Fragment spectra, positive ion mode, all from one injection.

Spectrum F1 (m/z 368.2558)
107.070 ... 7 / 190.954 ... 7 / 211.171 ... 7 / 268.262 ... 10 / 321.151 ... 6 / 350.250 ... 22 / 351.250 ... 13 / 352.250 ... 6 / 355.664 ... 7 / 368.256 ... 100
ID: Small ions: 107.070 C4H11O3+. Eluted at 6.5 min.

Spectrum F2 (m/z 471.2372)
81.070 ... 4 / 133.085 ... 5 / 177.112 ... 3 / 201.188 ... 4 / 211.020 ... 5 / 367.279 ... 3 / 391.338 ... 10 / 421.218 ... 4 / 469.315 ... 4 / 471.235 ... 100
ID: Small ions: 81.070 C6H9+. Eluted at 7.0 min.

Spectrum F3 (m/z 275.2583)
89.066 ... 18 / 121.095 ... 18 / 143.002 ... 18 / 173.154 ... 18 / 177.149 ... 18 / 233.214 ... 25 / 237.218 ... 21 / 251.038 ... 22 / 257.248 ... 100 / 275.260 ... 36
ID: The ion is C16H35O3+. This scan alone may not settle the call. Confidence 0.91. Eluted at 7.6 min.
Peaks: 173.154 C10H21O2+ | 177.149 C9H21O3+ (C7H14 lost) | 233.214 C13H29O3+ (C3H6 lost) | 257.248 C16H33O2+ (H2O lost) | 275.260 C16H35O3+ (precursor)

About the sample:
Species: Homo sapiens
Instrument: maXis
Sample metadata: time: Week 6; material: skin swab, armpit; clinical group: healthy; method: reverse phase C18, positive ESI, Maxis Impact II
Project: Lululemon clothes study
Accession: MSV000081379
